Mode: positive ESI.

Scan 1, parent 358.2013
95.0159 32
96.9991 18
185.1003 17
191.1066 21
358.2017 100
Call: Tentative composition C21H28NO4+. Retention 18.4 min. Energy setting: 23.

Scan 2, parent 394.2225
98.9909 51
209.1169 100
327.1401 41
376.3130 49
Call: Tentative composition C21H32NO6+. A better scan would help confirm this. Retention 18.4 min. Energy setting: 23.

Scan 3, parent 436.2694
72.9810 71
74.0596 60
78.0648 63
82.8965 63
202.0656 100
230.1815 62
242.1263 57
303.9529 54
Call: Tentative composition C24H38NO6+. A better scan would help confirm this. Some main peaks are unassigned, so the spectrum may be mixed. Retention 18.4 min. Energy setting: 23.

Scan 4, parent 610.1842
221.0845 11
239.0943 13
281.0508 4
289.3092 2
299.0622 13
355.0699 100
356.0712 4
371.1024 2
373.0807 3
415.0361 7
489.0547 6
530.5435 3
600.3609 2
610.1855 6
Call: Likely siloxane background ion. (p = 0.95). Retention 18.5 min. Energy setting: 23.

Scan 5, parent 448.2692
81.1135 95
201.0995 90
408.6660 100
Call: Tentative composition C25H38NO6+. A better scan would help confirm this. Retention 18.5 min. Energy setting: 23.

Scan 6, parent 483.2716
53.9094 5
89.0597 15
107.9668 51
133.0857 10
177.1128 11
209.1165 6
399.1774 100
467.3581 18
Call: No formula scored well. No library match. Retention 18.5 min. Energy setting: 23.

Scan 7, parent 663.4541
234.9213 3
258.2598 3
380.3523 16
380.6911 3
381.3550 14
448.7860 3
495.2651 27 C30H40O4P+
551.3275 85 C34H48O4P+
552.3325 5
607.3298 6
607.3905 100 C38H56O4P+
663.4527 36 C42H64O4P+ (precursor)
Call: [M+H]+ of C42H63O4P, probably Tris(2,4-di-tert-butylphenyl)phosphate, CC(C)(C)c1ccc(OP(=O)(Oc2ccc(C(C)(C)C)cc2C(C)(C)C)Oc2ccc(C(C)(C)C)cc2C(C)(C)C)c(C(C)(C)C)c1. Likely class: Organic phosphoric acids and derivatives. (p = 0.78). Retention 18.5 min. Energy setting: 23.
Structure candidates for C42H63O4P [M+H]+, most likely first: 0.78 Tris(2,4-di-tert-butylphenyl)phosphate, CC(C)(C)c1ccc(OP(=O)(Oc2ccc(C(C)(C)C)cc2C(C)(C)C)Oc2ccc(C(C)(C)C)cc2C(C)(C)C)c(C(C)(C)C)c1 | 0.22 none of these

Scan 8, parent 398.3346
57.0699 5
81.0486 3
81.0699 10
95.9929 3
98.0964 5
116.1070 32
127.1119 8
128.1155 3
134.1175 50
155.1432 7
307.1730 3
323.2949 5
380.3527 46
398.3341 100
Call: The ion is C24H45O4+. What was isolated is the M+1 isotope of that ion. The spectrum may be mixed. Retention 18.5 min. Energy setting: 23.

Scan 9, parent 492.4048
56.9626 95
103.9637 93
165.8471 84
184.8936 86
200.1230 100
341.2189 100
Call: Tentative composition C30H54NO4+. A better scan would help confirm this. Some main peaks are unassigned, so the spectrum may be mixed. Retention 18.5 min. Energy setting: 23.

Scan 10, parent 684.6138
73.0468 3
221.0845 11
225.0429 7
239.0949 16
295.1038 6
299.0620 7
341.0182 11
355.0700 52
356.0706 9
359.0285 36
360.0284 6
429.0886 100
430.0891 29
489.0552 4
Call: Likely siloxane background ion. (p = 0.95) The spectrum may be mixed. Retention 18.5 min. Energy setting: 23.

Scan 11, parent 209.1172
135.0804 79 C9H11O+
149.0234 2
209.1173 100 C12H17O3+ (precursor)
Call: C12H17O3+; most likely C12H16O3 as [M+H]+. No structure assigned. (p = 0.84). Retention 18.5 min. Energy setting: 23.

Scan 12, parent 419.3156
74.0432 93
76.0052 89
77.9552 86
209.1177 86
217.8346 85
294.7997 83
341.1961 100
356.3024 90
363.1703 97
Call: Tentative composition C26H43O4+. Some main peaks are unassigned, so the spectrum may be mixed. The spectrum may be mixed. Retention 18.5 min. Energy setting: 23.

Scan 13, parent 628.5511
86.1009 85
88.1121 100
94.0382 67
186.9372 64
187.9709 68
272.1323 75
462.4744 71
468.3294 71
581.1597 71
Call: Tentative composition C37H74NO6+. A better scan would help confirm this. Some main peaks are unassigned, so the spectrum may be mixed. Retention 18.5 min. Energy setting: 23.

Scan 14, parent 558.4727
89.0598 13
122.1484 10
133.0859 17
145.8999 9
177.1121 16
263.2214 9 C14H31O4+
306.7992 9
352.7540 9
369.2997 47 C22H41O4+
396.4551 9 C27H58N+
397.3314 100 C24H45O4+
411.0300 9
541.3942 16
542.1840 10
Call: Tentative composition C32H64NO6+. Retention 18.5 min. Energy setting: 23.

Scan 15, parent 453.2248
57.0699 3 C4H9+
61.0265 3
81.0698 6 C6H9+
85.1013 3 C6H13+
89.0598 4
95.0856 4 C7H11+
109.1009 4 C8H13+
111.0314 3
155.1429 3 C10H19O+
258.1328 2
354.1672 2
453.2246 100 C25H34NaO6+ (precursor)
Call: Tentative composition C25H34NaO6+. Another ion of the same compound would help confirm this. (p = 0.69). Retention 18.5 min. Energy setting: 23.

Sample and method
Organism: Homo sapiens
Instrument: Thermo Orbitrap Exploris 240
Study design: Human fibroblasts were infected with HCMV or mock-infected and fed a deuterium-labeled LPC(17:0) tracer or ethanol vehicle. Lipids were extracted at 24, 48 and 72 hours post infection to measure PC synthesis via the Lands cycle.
Run details: time: 24 hours post infection; treatment: mock infection; strain: HFF-hTERT fibroblasts; material: cultured fibroblast cells; infection status: Uninfected
Title: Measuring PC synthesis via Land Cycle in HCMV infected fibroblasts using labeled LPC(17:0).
